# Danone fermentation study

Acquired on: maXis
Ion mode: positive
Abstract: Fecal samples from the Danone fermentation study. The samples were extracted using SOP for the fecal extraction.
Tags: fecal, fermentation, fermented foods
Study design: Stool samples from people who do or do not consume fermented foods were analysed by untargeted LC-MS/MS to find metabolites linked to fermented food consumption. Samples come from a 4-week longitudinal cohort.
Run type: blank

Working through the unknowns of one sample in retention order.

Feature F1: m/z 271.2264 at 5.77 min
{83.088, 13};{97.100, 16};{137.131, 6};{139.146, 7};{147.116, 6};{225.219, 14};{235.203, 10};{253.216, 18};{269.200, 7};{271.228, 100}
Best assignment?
Ion formula C16H31O3+; adduct and structure open.

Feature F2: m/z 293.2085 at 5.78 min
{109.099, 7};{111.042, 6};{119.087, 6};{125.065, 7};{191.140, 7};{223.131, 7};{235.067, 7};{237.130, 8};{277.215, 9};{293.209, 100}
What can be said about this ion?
Tentative composition C16H30NaO3+. Another ion of the same compound would help confirm this.

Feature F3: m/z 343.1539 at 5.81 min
{105.033, 24} C7H5O+;{163.075, 100} C10H11O2+;{164.079, 10}
Best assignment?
[M+H]+ of C20H22O5; probably Di(propylene glycol) dibenzoate, CC(COCC(C)OC(=O)c1ccccc1)OC(=O)c1ccccc1 or a near isomer. Likely class: Benzene and substituted derivatives. Estimated probability 0.84.
Candidates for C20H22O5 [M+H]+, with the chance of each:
- Di(propylene glycol) dibenzoate, CC(COCC(C)OC(=O)c1ccccc1)OC(=O)c1ccccc1: 34%
- 2-(2-benzoyloxypropoxy)propyl benzoate, CC(COC(=O)c1ccccc1)OCC(C)OC(=O)c1ccccc1: 11%
- 3-(3-benzoyloxypropoxy)propyl benzoate, O=C(OCCCOCCCOC(=O)c1ccccc1)c1ccccc1: 10%
- 2-(1-benzoyloxypropan-2-yloxy)propyl benzoate, CC(COC(=O)c1ccccc1)OC(C)COC(=O)c1ccccc1: 9%
- none of these: 36%

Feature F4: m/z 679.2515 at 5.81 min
{335.219, 2};{337.105, 100} C18H18NaO5+;{338.108, 19};{365.136, 61} C20H22NaO5+;{366.140, 15};{367.144, 3}
What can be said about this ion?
Likely formula C19H20O5 ([2M+Na]+, ion C38H40NaO10+). Another ion of the same compound would help confirm this. Estimated probability 0.71.

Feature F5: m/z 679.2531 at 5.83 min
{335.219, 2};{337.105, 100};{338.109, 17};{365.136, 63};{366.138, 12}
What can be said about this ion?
Formula candidates: C26H44N2NaO17+ (89% of fragment height). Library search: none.

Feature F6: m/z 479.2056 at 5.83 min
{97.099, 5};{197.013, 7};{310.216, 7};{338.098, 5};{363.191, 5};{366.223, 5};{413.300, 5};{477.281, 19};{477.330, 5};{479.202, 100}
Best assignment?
Tentative composition C26H32NaO7+. Another ion of the same compound would help confirm this.

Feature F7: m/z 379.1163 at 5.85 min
{99.046, 4};{105.034, 31} C7H5O+;{106.031, 6};{107.087, 4};{163.075, 100} C10H11O2+;{164.073, 4};{242.028, 4};{285.080, 4};{377.225, 14};{379.116, 83} precursor
What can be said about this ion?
Tentative composition C20H20NaO6+. A better scan would help confirm this. Estimated probability 0.81.

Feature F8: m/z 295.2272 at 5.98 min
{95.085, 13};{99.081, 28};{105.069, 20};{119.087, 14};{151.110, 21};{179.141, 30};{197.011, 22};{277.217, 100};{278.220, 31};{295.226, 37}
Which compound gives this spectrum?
Ion formula C18H31O3+; adduct and structure open.
